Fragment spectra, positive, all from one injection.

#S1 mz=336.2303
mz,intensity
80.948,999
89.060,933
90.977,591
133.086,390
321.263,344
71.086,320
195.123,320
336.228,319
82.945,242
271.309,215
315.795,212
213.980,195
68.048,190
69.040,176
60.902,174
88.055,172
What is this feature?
By mass alone: 133.086 C6H13O3+, 89.060 C4H9O2+, 71.086 C5H11+. Often a marker: 133.086 (polyethylene glycol unit), 89.060 (polyethylene glycol unit); isomers are possible. RT = 305 s

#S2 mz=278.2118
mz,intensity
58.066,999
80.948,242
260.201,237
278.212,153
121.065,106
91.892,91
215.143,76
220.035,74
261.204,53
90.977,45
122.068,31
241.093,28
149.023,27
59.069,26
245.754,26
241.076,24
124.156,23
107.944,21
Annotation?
Ion formula probably C17H28NO2+. Another ion of the same compound would help confirm this. Estimated probability 0.74. RT = 186 s.
Peak formulas, by exact mass: m/z 58.066 C3H8N+; m/z 121.065 C8H9O+ (C9H19NO lost); m/z 215.143 C15H19O+ (C2H9NO lost); m/z 260.201 C17H26NO+ (H2O lost); m/z 278.212 C17H28NO2+ (precursor)

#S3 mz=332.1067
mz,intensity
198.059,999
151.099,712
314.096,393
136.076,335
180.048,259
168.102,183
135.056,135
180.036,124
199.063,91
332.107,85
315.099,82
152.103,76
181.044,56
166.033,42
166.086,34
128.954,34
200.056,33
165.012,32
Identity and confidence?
[M+H]+ of C16H17N3O3S, probably COc1c(C)cnc(CS(=O)c2nc3ccc(O)cc3[nH]2)c1C. Class: Benzimidazoles. Estimated probability 0.73. RT = 143 s.
Structure candidates for C16H17N3O3S [M+H]+, most likely first: COc1c(C)cnc(CS(=O)c2nc3ccc(O)cc3[nH]2)c1C 73%; COc1c(C)cnc(CS(=O)c2nc3c([nH]2)C=CCC3=O)c1C 3%; none of these 24%
Peak formulas, by exact mass: m/z 135.056 C7H7N2O+ (piece *c1nc2ccc(O)cc2[nH]1); m/z 136.076 C8H10NO+ (piece *c1ncc(C)c(OC)c1C); m/z 151.099 C9H13NO+•; m/z 166.033 C8H8NOS+ (C8H10N2O2 lost); m/z 168.102 C9H14NO2+ (C7H4N2OS lost); m/z 180.036 C8H8N2OS+•; m/z 180.048 C9H10NOS+ (C7H8N2O2 lost); m/z 181.044 C8H9N2OS+ (C8H9NO2 lost); m/z 198.059 C9H12NO2S+ (piece *S(=O)Cc1ncc(C)c(OC)c1C); m/z 314.096 C16H16N3O2S+ (H2O lost); m/z 332.107 C16H18N3O3S+ (precursor)

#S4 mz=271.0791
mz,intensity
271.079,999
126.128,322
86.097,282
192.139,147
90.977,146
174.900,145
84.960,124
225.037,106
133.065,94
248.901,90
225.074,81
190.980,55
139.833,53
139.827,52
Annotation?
Losses from the precursor: CH2O2 to 225.074, C2H6O to 225.037. RT = 160 s

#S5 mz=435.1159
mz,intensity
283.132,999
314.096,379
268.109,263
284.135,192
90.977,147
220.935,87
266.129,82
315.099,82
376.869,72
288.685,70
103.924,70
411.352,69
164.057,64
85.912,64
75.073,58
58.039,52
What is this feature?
Candidate ion formulas, none certain: C19H23N4O4S2+ 0.34. By mass alone: 164.057 C6H6N5O+. RT = 169 s

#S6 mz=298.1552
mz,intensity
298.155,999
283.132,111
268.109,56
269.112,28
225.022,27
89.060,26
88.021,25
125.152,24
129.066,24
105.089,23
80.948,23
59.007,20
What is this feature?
Ion C17H20N3O2+, likely [M+H]+ of C17H19N3O2; structure open. Estimated probability 0.78. RT = 172 s.
Peak formulas, by exact mass: m/z 129.066 C5H9N2O2+ (C12H11N lost); m/z 268.109 C15H14N3O2+ (C2H6 lost); m/z 283.132 C16H17N3O2+•; m/z 298.155 C17H20N3O2+ (precursor)

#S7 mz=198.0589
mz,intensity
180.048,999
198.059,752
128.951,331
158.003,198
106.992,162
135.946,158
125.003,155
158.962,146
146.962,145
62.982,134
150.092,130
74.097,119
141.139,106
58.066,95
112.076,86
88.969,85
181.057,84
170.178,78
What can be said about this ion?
Ion formula probably C9H12NO2S+. The call may need more than this one scan. RT = 176 s

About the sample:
Species: Homo sapiens
MS platform: Q Exactive
Sample metadata: material: serum
Data set: U19 T1000 Serum Untargeted Metabolomics
Keywords: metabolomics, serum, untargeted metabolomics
